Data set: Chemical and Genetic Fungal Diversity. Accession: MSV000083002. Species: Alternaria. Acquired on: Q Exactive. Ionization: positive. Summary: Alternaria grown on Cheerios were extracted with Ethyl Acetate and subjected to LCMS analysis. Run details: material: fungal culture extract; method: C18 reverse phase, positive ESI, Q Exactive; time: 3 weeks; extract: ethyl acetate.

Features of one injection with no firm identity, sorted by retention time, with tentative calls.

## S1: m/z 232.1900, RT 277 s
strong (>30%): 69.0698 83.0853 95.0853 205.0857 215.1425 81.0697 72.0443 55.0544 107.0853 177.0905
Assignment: Likely formula C12H25NO3 ([M+H]+, ion C12H26NO3+). Confidence 0.77.
Peak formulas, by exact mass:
- 55.0544: C4H7+ loss of C8H19NO3
- 69.0698: C5H9+ loss of C7H17NO3
- 72.0443: C3H6NO+ loss of C9H20O2
- 81.0697: C6H9+ loss of C6H17NO3
- 83.0853: C6H11+ loss of C6H15NO3
- 95.0853: C7H11+ loss of C5H15NO3
- 107.0853: C8H11+ loss of C4H15NO3

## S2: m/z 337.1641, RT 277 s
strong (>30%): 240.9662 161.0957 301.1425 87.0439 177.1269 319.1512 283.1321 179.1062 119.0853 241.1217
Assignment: Likely formula C18H24O6 ([M+H]+, ion C18H25O6+). Confidence 0.74.
Chance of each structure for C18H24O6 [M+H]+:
- Dihydrotetrodecamycin, CC1OC(=O)C2=C1OC1C(O)C3(O)CCCCC3C(C)(C2=O)C1C 0.05
- CC(CCC(=O)O)C1=CCC2(C)OC3=C(CC12)C(=O)C(O)CC3O (in silico) 0.03
- not listed 0.92
Peak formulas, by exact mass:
- 87.0439: C4H7O2+
- 119.0853: C9H11+
- 161.0957: C11H13O+ loss of C7H12O5
- 177.1269: C12H17O+ loss of C6H8O5
- 179.1062: C11H15O2+ loss of C7H10O4
- 241.1217: C16H17O2+ loss of C2H8O4
- 283.1321: C18H19O3+ loss of 3 H2O
- 301.1425: C18H21O4+ loss of 2 H2O

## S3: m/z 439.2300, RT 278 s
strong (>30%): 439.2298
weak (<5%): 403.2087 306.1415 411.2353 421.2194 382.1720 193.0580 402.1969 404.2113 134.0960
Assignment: Precursor loses H2O to 421.2194, CO to 411.2353, 2 H2O to 403.2087. Small ions: 134.0960 C9H12N+. Tentative formulas, best first: C22H32N4NaO4+ 0.16.
